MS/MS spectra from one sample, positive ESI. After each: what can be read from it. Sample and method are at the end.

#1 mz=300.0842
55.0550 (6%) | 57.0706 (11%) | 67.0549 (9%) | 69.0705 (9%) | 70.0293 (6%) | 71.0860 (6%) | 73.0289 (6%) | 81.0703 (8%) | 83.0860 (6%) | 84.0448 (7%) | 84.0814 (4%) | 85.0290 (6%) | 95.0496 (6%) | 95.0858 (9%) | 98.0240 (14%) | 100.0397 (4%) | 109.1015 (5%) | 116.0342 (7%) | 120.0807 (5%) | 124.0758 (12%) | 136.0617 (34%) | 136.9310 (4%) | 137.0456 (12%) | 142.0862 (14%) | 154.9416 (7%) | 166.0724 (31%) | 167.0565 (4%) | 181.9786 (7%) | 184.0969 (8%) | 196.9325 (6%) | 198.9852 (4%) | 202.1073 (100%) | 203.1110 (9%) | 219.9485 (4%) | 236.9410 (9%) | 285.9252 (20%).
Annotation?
[M+H]+ of C9H18NO8P; best candidate, uncertain: Phosphopantothenic acid, CC(C)(COP(=O)(O)O)C(O)C(=O)NCCC(=O)O. (p = 0.63). Elutes at 24 s.
Peak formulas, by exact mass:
55.0550 = C4H7+
57.0706 = C4H9+
67.0549 = C5H7+
69.0705 = C5H9+
70.0293 = C3H4NO+
71.0860 = C5H11+
73.0289 = C3H5O2+
81.0703 = C6H9+
83.0860 = C6H11+
84.0448 = C4H6NO+
85.0290 = C4H5O2+
95.0496 = C6H7O+
95.0858 = C7H11+
98.0240 = C4H4NO2+
100.0397 = C4H6NO2+
109.1015 = C8H13+
116.0342 = C4H6NO3+
120.0807 = C8H10N+
124.0758 = C7H10NO+
136.0617 = C4H10NO4+
137.0456 = C4H9O5+
142.0862 = C7H12NO2+
166.0724 = C5H12NO5+
202.1073 = C9H16NO4+ loss of H3PO4
Chance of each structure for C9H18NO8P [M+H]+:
Phosphopantothenic acid, CC(C)(COP(=O)(O)O)C(O)C(=O)NCCC(=O)O 63%
CC(C)(CO)C(O)C(=O)NCCC(=O)OP(=O)(O)O 5%
CC(C)(CO)C(OP(=O)(O)O)C(=O)NCCC(=O)O 3%
something else 29%

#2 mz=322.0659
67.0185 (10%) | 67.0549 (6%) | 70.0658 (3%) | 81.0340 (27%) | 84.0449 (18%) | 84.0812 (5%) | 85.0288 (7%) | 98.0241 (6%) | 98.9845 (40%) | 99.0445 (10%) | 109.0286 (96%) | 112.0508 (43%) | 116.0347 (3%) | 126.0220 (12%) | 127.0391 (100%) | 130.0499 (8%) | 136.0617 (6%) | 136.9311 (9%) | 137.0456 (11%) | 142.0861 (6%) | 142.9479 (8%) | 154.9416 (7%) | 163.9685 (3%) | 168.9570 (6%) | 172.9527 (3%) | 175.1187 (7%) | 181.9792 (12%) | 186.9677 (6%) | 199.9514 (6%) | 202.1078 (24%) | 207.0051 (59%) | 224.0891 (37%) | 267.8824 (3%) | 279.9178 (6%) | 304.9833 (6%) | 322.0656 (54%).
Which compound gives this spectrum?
Best ion formula, uncertain: C9H18NNaO8P+. This scan alone may not settle the call. (p = 0.65). Elutes at 22 s.
Peak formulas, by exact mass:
67.0185 = C4H3O+
67.0549 = C5H7+
81.0340 = C5H5O+
84.0449 = C4H6NO+
84.0812 = C5H10N+
85.0288 = C4H5O2+
98.0241 = C4H4NO2+
99.0445 = C5H7O2+
109.0286 = C6H5O2+
127.0391 = C6H7O3+
130.0499 = C5H8NO3+
136.0617 = C4H10NO4+
137.0456 = C4H9O5+
142.0861 = C7H12NO2+
207.0051 = C6H8O6P+
224.0891 = C9H15NNaO4+ loss of H3PO4
322.0656 = C9H18NNaO8P+ precursor
Chance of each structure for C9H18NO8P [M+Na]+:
Phosphopantothenic acid, CC(C)(COP(=O)(O)O)C(O)C(=O)NCCC(=O)O 26%
O=C(O)C1CCCN1CC(O)C(O)COP(=O)(O)O 4%
something else 70%

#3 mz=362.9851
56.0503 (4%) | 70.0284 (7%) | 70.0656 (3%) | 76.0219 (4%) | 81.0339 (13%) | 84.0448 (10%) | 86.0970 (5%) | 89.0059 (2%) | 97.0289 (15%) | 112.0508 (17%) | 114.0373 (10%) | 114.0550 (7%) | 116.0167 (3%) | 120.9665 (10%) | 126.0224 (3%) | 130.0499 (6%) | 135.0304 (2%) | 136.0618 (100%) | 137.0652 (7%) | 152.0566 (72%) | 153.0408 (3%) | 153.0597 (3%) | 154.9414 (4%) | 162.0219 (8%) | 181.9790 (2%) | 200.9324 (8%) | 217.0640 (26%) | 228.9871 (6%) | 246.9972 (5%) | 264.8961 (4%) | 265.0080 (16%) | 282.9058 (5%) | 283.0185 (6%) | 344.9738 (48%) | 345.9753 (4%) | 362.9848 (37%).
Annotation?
Ion C6H14NaO12P2+, likely [M+Na]+ of C6H14O12P2; structure open. Elutes at 24 s.

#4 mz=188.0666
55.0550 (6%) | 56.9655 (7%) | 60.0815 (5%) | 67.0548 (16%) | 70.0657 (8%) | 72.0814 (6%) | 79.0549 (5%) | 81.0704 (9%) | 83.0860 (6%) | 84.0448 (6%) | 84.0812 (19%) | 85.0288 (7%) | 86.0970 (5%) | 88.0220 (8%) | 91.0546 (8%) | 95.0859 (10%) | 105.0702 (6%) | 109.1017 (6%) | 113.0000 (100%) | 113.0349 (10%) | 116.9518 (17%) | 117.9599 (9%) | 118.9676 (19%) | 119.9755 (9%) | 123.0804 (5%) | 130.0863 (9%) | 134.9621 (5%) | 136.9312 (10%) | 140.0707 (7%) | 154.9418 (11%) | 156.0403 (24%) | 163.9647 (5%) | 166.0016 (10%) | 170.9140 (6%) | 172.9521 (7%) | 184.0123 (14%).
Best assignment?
Best ion formula, uncertain: C6H10N3O4+. This spectrum alone may not be enough to confirm it. Some main peaks are unassigned, so the spectrum may be mixed. Elutes at 23 s.

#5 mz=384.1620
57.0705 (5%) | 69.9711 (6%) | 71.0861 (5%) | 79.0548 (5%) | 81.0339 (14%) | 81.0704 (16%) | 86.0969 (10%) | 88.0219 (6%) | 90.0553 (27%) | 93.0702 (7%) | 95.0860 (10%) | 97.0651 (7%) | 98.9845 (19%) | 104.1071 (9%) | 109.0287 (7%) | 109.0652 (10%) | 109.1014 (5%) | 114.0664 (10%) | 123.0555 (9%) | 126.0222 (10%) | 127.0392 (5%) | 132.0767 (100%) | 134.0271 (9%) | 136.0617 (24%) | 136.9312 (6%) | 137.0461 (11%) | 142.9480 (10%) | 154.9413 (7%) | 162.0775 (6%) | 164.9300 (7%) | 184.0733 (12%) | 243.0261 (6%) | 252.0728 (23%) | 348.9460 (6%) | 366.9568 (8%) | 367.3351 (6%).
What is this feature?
By mass alone: 137.0461 C5H5N4O+, 127.0392 C6H7O3+, 123.0555 C6H7N2O+, 114.0664 C4H8N3O+, 109.1014 C8H13+, 109.0652 C7H9O+, 109.0287 C6H5O2+, 104.1071 C5H14NO+, 97.0651 C6H9O+, 95.0860 C7H11+, 93.0702 C7H9+, 90.0553 C3H8NO2+, 86.0969 C5H12N+, 81.0704 C6H9+, 81.0339 C5H5O+, 57.0705 C4H9+. Elutes at 22 s.

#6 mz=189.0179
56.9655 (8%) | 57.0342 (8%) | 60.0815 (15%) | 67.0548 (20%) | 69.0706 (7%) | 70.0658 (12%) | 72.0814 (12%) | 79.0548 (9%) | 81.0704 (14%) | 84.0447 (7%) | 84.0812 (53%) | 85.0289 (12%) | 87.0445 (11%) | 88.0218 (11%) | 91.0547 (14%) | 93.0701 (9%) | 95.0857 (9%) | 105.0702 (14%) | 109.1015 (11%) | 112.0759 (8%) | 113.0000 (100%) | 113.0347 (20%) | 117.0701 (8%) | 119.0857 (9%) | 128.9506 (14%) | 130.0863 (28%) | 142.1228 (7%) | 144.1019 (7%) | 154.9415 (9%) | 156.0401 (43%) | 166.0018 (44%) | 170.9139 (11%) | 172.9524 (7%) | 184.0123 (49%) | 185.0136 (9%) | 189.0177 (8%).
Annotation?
By mass alone: 113.0347 C4H5N2O2+, 85.0289 C4H5O2+, 84.0447 C4H6NO+. Elutes at 21 s.

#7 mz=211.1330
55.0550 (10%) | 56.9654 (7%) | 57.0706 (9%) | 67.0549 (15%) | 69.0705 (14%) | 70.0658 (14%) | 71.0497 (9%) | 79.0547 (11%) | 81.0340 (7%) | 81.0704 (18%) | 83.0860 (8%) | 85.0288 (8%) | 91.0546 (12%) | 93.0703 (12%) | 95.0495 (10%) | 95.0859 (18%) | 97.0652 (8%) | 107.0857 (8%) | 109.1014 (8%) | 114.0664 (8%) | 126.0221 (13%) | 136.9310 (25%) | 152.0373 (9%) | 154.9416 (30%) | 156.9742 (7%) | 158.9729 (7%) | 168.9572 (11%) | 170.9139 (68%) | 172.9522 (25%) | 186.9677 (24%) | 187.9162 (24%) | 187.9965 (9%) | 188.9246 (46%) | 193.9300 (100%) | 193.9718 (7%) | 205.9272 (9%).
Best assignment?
By mass alone: 109.1014 C8H13+, 107.0857 C8H11+, 97.0652 C6H9O+, 95.0859 C7H11+, 95.0495 C6H7O+, 93.0703 C7H9+, 91.0546 C7H7+, 85.0288 C4H5O2+, 83.0860 C6H11+, 81.0704 C6H9+, 81.0340 C5H5O+, 79.0547 C6H7+, 71.0497 C4H7O+, 69.0705 C5H9+, 67.0549 C5H7+, 57.0706 C4H9+, 55.0550 C4H7+. Elutes at 24 s.

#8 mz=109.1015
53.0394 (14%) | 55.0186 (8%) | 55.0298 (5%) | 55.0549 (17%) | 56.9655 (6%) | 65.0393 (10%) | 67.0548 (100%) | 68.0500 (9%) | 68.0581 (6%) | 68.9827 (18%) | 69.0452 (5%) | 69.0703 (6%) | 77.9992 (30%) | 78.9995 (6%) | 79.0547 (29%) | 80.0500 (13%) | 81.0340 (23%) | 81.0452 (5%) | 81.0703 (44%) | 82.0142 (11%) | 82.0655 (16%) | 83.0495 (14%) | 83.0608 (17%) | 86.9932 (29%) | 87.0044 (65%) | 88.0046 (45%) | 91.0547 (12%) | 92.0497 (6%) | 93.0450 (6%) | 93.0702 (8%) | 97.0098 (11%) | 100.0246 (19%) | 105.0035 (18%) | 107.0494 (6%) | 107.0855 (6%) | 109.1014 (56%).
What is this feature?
Best ion formula, uncertain: C8H13+. This scan alone may not settle the call. Elutes at 24 s.

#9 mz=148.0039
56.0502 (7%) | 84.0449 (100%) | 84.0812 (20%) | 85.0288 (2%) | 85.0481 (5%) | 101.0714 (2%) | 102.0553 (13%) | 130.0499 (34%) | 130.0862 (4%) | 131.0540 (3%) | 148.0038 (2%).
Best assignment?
Best ion formula, uncertain: C2H7NNaO3S+. This spectrum alone may not be enough to confirm it. Some main peaks are unassigned, so the spectrum may be mixed. Elutes at 22 s.

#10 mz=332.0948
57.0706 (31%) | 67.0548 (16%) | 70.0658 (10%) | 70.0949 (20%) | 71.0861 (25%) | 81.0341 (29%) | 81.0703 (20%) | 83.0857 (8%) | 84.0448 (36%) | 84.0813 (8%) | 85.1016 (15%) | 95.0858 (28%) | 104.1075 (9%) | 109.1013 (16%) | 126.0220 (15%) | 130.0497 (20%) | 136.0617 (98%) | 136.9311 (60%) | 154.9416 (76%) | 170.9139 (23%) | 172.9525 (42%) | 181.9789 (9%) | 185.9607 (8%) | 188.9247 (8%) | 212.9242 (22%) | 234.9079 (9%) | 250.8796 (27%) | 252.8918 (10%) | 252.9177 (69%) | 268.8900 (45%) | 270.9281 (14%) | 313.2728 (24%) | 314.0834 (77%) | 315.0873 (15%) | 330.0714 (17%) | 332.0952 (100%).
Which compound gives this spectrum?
The ion is C11H19NNaO9+. This scan alone may not settle the call. Elutes at 25 s.

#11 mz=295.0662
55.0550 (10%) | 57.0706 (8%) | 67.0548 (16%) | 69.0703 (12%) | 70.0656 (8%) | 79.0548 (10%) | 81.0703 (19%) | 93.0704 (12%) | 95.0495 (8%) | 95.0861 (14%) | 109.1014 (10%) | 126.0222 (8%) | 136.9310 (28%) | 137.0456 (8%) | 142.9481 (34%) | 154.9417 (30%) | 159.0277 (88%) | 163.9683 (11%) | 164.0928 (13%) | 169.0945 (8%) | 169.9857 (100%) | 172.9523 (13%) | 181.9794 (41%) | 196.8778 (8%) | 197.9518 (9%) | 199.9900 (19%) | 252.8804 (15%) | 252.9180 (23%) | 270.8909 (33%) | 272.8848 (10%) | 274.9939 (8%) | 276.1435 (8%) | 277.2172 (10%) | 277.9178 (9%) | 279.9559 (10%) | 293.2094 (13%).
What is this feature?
Best ion formula, uncertain: C10H8N8NaO2+. This ion alone may not settle the call. Some main peaks are unassigned, so the spectrum may be mixed. Elutes at 21 s.

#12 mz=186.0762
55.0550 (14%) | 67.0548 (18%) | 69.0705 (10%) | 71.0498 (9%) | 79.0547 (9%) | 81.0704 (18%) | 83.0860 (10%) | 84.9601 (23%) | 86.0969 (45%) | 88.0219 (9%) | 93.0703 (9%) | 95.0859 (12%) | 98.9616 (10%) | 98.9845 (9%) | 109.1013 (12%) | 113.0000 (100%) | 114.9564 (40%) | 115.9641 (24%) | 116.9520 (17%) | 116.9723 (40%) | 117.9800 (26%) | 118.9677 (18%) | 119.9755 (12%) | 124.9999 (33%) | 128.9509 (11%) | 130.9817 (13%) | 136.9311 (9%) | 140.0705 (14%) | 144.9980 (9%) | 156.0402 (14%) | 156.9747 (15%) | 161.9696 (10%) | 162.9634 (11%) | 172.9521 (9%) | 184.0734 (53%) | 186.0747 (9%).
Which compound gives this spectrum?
Precursor loses CH2O2 to 140.0705. By mass alone: 83.0860 C6H11+, 81.0704 C6H9+, 79.0547 C6H7+, 71.0498 C4H7O+, 69.0705 C5H9+, 67.0548 C5H7+, 55.0550 C4H7+. Elutes at 23 s.

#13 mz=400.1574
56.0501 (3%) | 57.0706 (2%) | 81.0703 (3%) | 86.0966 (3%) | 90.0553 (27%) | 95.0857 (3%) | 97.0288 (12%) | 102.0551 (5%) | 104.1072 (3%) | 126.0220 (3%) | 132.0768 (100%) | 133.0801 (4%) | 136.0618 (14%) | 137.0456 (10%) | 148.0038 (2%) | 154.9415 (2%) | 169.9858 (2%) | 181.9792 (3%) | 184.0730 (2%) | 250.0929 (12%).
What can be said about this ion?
By mass alone: 102.0551 C4H8NO2+, 97.0288 C5H5O2+, 90.0553 C3H8NO2+. Elutes at 22 s.

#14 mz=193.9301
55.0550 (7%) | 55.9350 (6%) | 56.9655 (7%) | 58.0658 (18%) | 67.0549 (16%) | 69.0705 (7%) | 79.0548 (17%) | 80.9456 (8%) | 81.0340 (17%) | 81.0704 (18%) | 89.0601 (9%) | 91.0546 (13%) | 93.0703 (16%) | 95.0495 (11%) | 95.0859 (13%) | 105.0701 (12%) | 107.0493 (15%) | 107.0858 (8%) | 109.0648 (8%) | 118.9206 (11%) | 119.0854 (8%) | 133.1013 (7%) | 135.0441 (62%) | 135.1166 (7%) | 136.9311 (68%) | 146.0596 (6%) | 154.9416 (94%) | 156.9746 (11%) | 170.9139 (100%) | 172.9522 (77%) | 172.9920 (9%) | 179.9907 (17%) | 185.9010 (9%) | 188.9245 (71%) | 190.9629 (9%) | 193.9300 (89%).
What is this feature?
Likely iron adduct ion: FeC3H5NO3Cl+. This scan alone may not settle the call. (p = 0.80). Elutes at 23 s.

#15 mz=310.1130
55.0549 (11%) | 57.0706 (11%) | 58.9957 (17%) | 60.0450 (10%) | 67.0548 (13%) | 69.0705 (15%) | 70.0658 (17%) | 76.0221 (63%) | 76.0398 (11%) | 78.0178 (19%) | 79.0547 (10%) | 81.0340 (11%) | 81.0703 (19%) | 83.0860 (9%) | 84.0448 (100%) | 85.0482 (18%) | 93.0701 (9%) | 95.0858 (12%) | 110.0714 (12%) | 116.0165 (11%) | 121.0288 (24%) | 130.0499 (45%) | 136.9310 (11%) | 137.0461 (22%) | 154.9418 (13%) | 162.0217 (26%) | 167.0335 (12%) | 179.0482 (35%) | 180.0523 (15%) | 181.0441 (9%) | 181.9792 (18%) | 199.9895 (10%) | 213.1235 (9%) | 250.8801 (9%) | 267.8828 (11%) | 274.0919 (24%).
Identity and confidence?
[M+H]+ of C11H19NO9; a weak lead is N-acetylneuraminate, CC(=O)NC1C(O)CC(O)(C(=O)O)OC1C(O)C(O)CO or something close to it. (p = 0.57). Elutes at 24 s.
Peak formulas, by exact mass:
55.0549 = C4H7+
57.0706 = C4H9+
60.0450 = C2H6NO+
67.0548 = C5H7+
69.0705 = C5H9+
70.0658 = C4H8N+
76.0398 = C2H6NO2+
78.0178 = CH4NO3+
79.0547 = C6H7+
81.0340 = C5H5O+
81.0703 = C6H9+
83.0860 = C6H11+
84.0448 = C4H6NO+
93.0701 = C7H9+
95.0858 = C7H11+
121.0288 = C7H5O2+
130.0499 = C5H8NO3+
167.0335 = C8H7O4+
274.0919 = C11H16NO7+ loss of 2 H2O
Chance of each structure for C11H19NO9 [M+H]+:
N-acetylneuraminate, CC(=O)NC1C(O)CC(O)(C(=O)O)OC1C(O)C(O)CO 34%
Aceneuramic acid, CC(=O)NC(C(O)CC(=O)C(=O)O)C(O)C(O)C(O)CO 18%
CC(=O)NC(C(O)C(O)CO)C1OC(O)(C(=O)O)CC1O 5%
something else 43%

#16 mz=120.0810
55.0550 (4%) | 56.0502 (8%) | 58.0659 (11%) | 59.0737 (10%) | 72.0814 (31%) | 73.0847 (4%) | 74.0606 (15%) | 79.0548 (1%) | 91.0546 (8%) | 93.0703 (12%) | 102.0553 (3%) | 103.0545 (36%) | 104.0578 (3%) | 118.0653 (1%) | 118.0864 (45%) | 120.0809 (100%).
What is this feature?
The ion is C8H10N+. Elutes at 22 s.

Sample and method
Sample origin: Mus musculus
MS platform: Q Exactive
Extract: methanol-water (1:1)
Treatment: vehicle
Latitude and longitude as deposited: 35.19 N, 97.44 W
Method: C8 column, positive mode, Q Exactive
Material: heart slices
Dataset: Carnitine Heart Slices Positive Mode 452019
